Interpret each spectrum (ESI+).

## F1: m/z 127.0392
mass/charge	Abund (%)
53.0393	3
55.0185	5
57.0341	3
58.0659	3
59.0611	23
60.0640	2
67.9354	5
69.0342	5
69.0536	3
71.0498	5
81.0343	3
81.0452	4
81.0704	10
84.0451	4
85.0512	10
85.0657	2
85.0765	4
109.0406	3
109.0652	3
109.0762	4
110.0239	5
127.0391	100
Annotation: Ion formula C6H7O3+; adduct and structure open. A better scan would help confirm this. Retention time: 535 s.

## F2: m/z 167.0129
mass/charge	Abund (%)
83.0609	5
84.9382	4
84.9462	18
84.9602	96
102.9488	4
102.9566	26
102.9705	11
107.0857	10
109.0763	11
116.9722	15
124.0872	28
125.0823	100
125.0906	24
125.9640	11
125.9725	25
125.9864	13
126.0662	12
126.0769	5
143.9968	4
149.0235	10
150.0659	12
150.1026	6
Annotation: Likely inorganic or metal-containing ion. A better scan would help confirm this. Retention time: 537 s.

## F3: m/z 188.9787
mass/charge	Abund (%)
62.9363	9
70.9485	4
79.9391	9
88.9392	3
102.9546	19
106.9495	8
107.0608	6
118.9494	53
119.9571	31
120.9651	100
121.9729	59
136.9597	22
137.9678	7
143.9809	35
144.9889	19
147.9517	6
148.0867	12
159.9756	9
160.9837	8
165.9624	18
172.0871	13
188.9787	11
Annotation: Likely inorganic or metal-containing ion. Retention time: 535 s.

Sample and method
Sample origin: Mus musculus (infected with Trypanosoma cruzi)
Acquired on: Q Exactive
Run details: material: blood plasma; extract: methanol (100%); latitude and longitude as deposited: 35.19 N, 97.44 W; treatment: vehicle; method: polar C18, positive mode, Q Exactive; health: chronic Chagas disease
Data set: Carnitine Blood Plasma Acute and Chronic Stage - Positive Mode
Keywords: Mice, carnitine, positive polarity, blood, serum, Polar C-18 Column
